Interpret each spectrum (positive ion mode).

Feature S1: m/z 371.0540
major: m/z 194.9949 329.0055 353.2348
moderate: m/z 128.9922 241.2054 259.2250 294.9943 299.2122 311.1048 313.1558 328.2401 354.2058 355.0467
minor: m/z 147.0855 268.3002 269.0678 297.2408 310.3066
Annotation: Reads as metal adduct ion. A better scan would help confirm this. Estimated probability 0.75. Elutes at 1660 s.

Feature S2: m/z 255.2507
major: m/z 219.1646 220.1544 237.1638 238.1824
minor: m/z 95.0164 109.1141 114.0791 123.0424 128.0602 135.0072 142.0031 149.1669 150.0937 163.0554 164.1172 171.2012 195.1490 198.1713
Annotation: Ion formula probably C16H32NO+. The selected precursor is its M+1 isotope peak. Elutes at 1691 s.

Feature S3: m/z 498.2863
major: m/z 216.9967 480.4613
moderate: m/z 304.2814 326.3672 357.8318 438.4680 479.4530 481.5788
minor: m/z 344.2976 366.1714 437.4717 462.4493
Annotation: Ion formula probably C26H44NO6S+. A better scan would help confirm this. Elutes at 1530 s.

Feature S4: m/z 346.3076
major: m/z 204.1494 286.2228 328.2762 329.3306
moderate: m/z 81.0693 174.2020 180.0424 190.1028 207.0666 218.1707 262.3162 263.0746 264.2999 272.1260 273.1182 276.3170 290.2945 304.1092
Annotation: Ion formula probably C21H41NNaO+. This ion alone may not settle the call. Much of the strong signal is not assigned to this ion. Elutes at 2019 s.

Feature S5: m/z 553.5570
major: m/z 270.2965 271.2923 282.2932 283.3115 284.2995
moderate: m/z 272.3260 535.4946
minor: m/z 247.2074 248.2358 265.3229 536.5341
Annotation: Ion formula probably C35H71N2O2+. The selected precursor is its M+2 isotope peak. Elutes at 1579 s.

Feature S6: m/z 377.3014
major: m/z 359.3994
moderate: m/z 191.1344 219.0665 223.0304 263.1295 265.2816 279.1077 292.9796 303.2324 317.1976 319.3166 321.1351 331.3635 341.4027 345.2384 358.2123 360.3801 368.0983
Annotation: The ion is C22H42NaO3+. This ion alone may not settle the call. Much of the strong signal is not assigned to this ion. Elutes at 1976 s.

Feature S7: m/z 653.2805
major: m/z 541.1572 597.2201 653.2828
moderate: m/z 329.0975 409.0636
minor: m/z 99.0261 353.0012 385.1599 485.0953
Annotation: Neutral losses: C4H8 to 597.2201. Formula candidates: C36H42N2NaO8+ (score 0.12, explains 96%). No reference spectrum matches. Elutes at 1686 s.

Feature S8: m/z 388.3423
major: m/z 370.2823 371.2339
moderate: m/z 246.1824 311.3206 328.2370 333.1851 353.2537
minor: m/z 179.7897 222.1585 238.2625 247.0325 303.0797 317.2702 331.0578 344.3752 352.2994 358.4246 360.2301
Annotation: Ion formula probably C22H46NO4+. A better scan would help confirm this. Much of the strong signal is not assigned to this ion. Elutes at 2005 s.

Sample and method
Organism or sample type: Homo sapiens
Mass spectrometer: LTQ Orbitrap Velos
Study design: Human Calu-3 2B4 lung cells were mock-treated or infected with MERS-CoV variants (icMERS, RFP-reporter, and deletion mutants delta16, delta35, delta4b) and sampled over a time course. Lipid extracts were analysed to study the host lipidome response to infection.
Treatment: MERS-CoV delta4b mutant infection
Material: Calu-3 2B4 cells
Method: lipidomics, positive mode
Time: 3 hours
Study: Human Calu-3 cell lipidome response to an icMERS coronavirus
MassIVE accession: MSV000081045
